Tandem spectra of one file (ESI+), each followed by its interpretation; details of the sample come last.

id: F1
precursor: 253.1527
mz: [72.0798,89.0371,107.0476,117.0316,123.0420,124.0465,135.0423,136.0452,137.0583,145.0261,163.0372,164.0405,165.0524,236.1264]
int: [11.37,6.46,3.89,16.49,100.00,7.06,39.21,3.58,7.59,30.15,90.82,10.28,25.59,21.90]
ann: ["C4H10N+ (*CCCCN)","C7H5+",null,"C8H5O+",null,null,"C8H7O2+",null,"C8H9O2+ (*CCc1ccc(O)c(O)c1)",null,null,null,"C9H9O3+ (*C(=O)CCc1ccc(O)c(O)c1)","C13H18NO3+ loss of NH3"]
Interpretation: [M+H]+ of C13H20N2O3, probably N-(4-aminobutyl)-3-(3,4-dihydroxyphenyl)propanimidic acid, NCCCCNC(=O)CCc1ccc(O)c(O)c1. tR 30 s.
Structure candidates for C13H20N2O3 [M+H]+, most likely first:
- N-(4-aminobutyl)-3-(3,4-dihydroxyphenyl)propanimidic acid, NCCCCNC(=O)CCc1ccc(O)c(O)c1: 72%
- not listed: 28%

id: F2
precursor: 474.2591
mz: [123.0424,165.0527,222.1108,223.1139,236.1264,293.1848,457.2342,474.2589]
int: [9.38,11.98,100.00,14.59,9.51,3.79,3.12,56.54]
ann: [null,"C9H9O3+ (*C(=O)CCc1ccc(O)c(O)c1)","C12H16NO3+ (*CCCNC(=O)CCc1ccc(O)c(O)c1)",null,"C13H18NO3+ (*CCCCNC(=O)CCc1ccc(O)c(O)c1)",null,null,"precursor"]
Interpretation: [M+H]+ of C25H35N3O6, probably Di-dihydrocaffeoyl spermidine, O=C(CCc1ccc(O)c(O)c1)NCCCCNCCCNC(=O)CCc1ccc(O)c(O)c1. Likely class: Phenols. tR 192 s.
Structure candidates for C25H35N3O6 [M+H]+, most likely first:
- Di-dihydrocaffeoyl spermidine, O=C(CCc1ccc(O)c(O)c1)NCCCCNCCCNC(=O)CCc1ccc(O)c(O)c1: 81%
- NCCCCN(CCCNC(=O)CCc1ccc(O)c(O)c1)C(=O)CCc1ccc(O)c(O)c1: 6%
- NCCCNCCCCN(C(=O)CCc1ccc(O)c(O)c1)C(=O)CCc1ccc(O)c(O)c1: 3%
- NCCCN(CCCCNC(=O)CCc1ccc(O)c(O)c1)C(=O)CCc1ccc(O)c(O)c1: 3%
- not listed: 7%

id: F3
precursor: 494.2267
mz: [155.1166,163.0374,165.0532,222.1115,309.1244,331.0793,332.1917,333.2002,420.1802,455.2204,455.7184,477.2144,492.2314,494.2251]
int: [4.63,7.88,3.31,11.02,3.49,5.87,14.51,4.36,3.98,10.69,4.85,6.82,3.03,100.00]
ann: ["C8H15N2O+","C9H7O3+","C9H9O3+","C12H16NO3+",null,null,null,null,null,null,null,null,null,"precursor"]
Interpretation: Tentatively O=C(C=Cc1ccc(O)c(O)c1)NCCCCNCCCNC(=O)CCc1ccc(O)c(O)c1 (C25H33N3O6, [M+Na]+). Likely class: Phenols. This ion alone may not settle the call. tR 204 s.

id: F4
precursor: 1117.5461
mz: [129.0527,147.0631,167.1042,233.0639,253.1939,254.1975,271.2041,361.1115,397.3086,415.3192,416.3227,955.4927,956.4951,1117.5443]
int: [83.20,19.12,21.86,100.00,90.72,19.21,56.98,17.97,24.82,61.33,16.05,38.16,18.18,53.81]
ann: ["C6H9O3+","C6H11O4+","C10H15O2+","C9H13O7+","C19H25+",null,"C19H27O+","C15H21O10+","C27H41O2+","C27H43O3+",null,null,null,"precursor"]
Interpretation: Ion C54H85O24+, likely [M+H]+ of C54H84O24; structure open. tR 287 s.

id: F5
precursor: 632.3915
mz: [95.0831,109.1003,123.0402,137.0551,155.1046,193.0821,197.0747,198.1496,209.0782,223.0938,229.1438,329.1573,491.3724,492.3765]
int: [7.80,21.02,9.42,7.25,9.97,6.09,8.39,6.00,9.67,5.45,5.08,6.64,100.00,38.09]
ann: ["C7H11+","C8H13+",null,null,"C9H15O2+","C11H13O3+",null,null,null,"C12H15O4+",null,null,"C30H51O5+",null]
Interpretation: Best ion formula, uncertain: C32H59NO9P+. tR 460 s.

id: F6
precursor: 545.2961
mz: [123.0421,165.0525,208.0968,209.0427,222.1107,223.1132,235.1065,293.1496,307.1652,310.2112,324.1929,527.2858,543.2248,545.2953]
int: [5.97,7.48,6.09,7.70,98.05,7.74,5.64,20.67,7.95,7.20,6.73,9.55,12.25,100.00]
ann: [null,"C9H9O3+",null,null,"C12H16NO3+",null,"C12H15N2O3+",null,null,null,"C21H26NO2+","C28H39N4O6+ loss of H2O",null,"precursor"]
Interpretation: Ion C28H41N4O7+, likely [M+H]+ of C28H40N4O7; structure open. tR 228 s.

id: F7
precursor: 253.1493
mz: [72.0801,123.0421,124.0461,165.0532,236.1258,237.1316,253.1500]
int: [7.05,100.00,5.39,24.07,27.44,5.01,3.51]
ann: ["C4H10N+",null,null,null,"C11H19NNaO3+ loss of NH3",null,"precursor"]
Interpretation: Best ion formula, uncertain: C11H22N2NaO3+. This ion alone may not settle the call. tR 26 s.

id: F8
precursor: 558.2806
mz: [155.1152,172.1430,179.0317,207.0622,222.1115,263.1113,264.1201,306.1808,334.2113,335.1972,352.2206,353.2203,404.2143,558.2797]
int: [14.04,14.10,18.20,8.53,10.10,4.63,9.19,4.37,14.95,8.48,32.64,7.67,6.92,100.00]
ann: ["C8H15N2O+","C8H18N3O+","C9H7O4+","C11H11O4+","C12H16NO3+","C11H19O7+","C14H18NO4+",null,null,"C23H27O2+",null,null,null,"precursor"]
Interpretation: Ion C29H40N3O8+, likely [M+H]+ of C29H39N3O8; structure open. tR 248 s.
Structure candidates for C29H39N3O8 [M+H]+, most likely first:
- N(1),N(8)-bis(sinapoyl)-spermidine, COc1cc(C=CC(=O)NCCCCNCCCNC(=O)C=Cc2cc(OC)c(O)c(OC)c2)cc(OC)c1O: 46%
- COc1cc(C=CC(=O)NCCCN(CCCCN)C(=O)C=Cc2cc(OC)c(O)c(OC)c2)cc(OC)c1O: 7%
- COc1cc(C=CC(=O)NCCCCN(CCCN)C(=O)C=Cc2cc(OC)c(O)c(OC)c2)cc(OC)c1O: 5%
- COc1cc(C=CC(=O)N(CCCCNCCCN)C(=O)C=Cc2cc(OC)c(O)c(OC)c2)cc(OC)c1O: 5%
- COc1cc(C=CC(=O)N(CCCNCCCCN)C(=O)C=Cc2cc(OC)c(O)c(OC)c2)cc(OC)c1O: 4%
- not listed: 33%

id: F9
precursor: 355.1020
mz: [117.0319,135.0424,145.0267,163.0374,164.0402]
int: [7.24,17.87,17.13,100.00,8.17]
ann: ["C8H5O+","C8H7O2+ (*C=Cc1ccc(O)c(O)c1)","C9H5O2+","C9H7O3+ caffeoyl acylium",null]
Interpretation: [M+H]+ of C16H18O9, probably Chlorogenic Acid, O=C(C=Cc1ccc(O)c(O)c1)OC1CC(O)(C(=O)O)CC(O)C1O. tR 184 s.
Structure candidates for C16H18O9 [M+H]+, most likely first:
- Chlorogenic Acid, O=C(C=Cc1ccc(O)c(O)c1)OC1CC(O)(C(=O)O)CC(O)C1O: 87%
- Cryptochlorogenic acid, O=C(C=Cc1ccc(O)c(O)c1)OC1C(O)CC(O)(C(=O)O)CC1O: 4%
- not listed: 9%

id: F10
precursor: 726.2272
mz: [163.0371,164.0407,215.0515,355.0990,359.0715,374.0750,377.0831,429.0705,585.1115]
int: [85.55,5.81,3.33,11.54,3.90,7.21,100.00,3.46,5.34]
ann: ["C9H7O3+",null,null,"C16H19O9+",null,null,"C18H17O9+",null,null]
Interpretation: Tentatively Chlorogenic Acid, O=C(C=Cc1ccc(O)c(O)c1)OC1CC(O)(C(=O)O)CC(O)C1O (C16H18O9, [2M+NH4]+). This ion alone may not settle the call. tR 152 s.

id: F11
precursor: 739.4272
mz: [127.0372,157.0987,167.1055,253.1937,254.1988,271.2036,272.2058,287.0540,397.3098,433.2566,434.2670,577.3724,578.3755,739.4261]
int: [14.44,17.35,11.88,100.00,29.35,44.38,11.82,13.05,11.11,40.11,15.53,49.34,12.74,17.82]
ann: ["C6H7O3+","C12H13+","C10H15O2+","C19H25+",null,"C19H27O+",null,"C15H11O6+","C27H41O2+","C25H37O6+",null,"C33H53O8+",null,"precursor"]
Interpretation: [M+H-H2O]+ of C39H64O14; a weak lead is CC(CCC1(O)OC2CC3C4CC=C5CC(OC6OC(CO)C(O)C(O)C6O)CCC5(C)C4CCC3(C)C2C1C)COC1OC(CO)C(O)C(O)C1O or something close to it. tR 279 s.
Structure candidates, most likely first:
- CC(CCC1(O)OC2CC3C4CC=C5CC(OC6OC(CO)C(O)C(O)C6O)CCC5(C)C4CCC3(C)C2C1C)COC1OC(CO)C(O)C(O)C1O as [M+H-H2O]+: 13%
- Funkioside C, CC1CCC2(OC1)OC1CC3C4CC=C5CC(OC6OC(CO)C(OC7OC(CO)C(O)C(O)C7O)C(O)C6O)CCC5(C)C4CCC3(C)C1C2C as [M+H]+: 13%
- Melongoside F, CC1CCC2(OC1)OC1CC3C4CC=C5CC(OC6OC(CO)C(O)C(O)C6OC6OC(CO)C(O)C(O)C6O)CCC5(C)C4CCC3(C)C1C2C as [M+H]+: 7%
- CC1CCC2(OC1)OC1CC3C4CC=C5CC(OC6OC(CO)C(O)C(OC7OC(CO)C(O)C(O)C7O)C6O)CCC5(C)C4CCC3(C)C1C2C as [M+H]+: 4%
- not listed: 63%

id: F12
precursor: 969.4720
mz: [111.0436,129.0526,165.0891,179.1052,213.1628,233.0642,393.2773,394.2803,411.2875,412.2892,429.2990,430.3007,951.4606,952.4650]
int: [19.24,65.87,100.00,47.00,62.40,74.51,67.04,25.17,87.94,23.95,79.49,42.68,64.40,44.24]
ann: ["C6H7O2+","C6H9O3+","C10H13O2+","C11H15O2+","C16H21+","C9H13O7+",null,null,null,null,"C27H41O4+",null,null,null]
Interpretation: Ion C48H73O20+, likely [M+H]+ of C48H72O20; structure open. tR 308 s.

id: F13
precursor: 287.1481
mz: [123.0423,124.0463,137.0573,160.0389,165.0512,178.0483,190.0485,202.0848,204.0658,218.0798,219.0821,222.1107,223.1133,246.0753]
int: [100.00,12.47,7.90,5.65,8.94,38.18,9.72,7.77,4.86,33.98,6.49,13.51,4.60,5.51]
ann: [null,null,"C8H9O2+",null,null,null,null,null,null,null,null,null,null,null]
Interpretation: Tentatively COc1cc(CCCO)cc(OC)c1OC(CO)CO (C14H22O6, [M+H]+). A better scan would help confirm this. tR 192 s.
Structure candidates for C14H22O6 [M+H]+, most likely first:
- COc1cc(CCCO)cc(OC)c1OC(CO)CO: 57%
- not listed: 43%

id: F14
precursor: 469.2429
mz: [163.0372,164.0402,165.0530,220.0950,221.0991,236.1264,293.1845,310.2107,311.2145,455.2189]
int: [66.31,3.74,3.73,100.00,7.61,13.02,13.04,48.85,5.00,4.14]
ann: ["C9H7O3+",null,null,"C12H14NO3+",null,"C13H18NO3+",null,null,null,"C24H31N4O5+ loss of CH2"]
Interpretation: Best ion formula, uncertain: C25H33N4O5+. tR 201 s.

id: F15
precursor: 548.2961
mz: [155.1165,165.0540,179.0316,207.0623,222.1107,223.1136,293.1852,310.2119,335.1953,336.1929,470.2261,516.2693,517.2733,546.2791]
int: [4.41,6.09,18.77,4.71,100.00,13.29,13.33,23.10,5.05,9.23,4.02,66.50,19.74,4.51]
ann: ["C8H15N2O+","C9H9O3+",null,null,"C12H16NO3+",null,null,null,"C18H27N2O4+",null,null,null,null,null]
Interpretation: Best ion formula, uncertain: C23H42N5O10+. A better scan would help confirm this. tR 217 s.

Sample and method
Source given for the study: food metagenome
Instrument: maXis
Study design: A broad survey of food and beverage samples (plant, animal, fungal, complex foods and drinks) profiled by untargeted LC-MS/MS after a standard ethanol extraction. The design is a reference catalogue of many food types rather than a controlled intervention.
Sample metadata: material: not entered; method: C18 reverse phase UHPLC, ESI positive, Bruker maXis impact HD
Title: GFOP - Food - Beverage - Data set 1
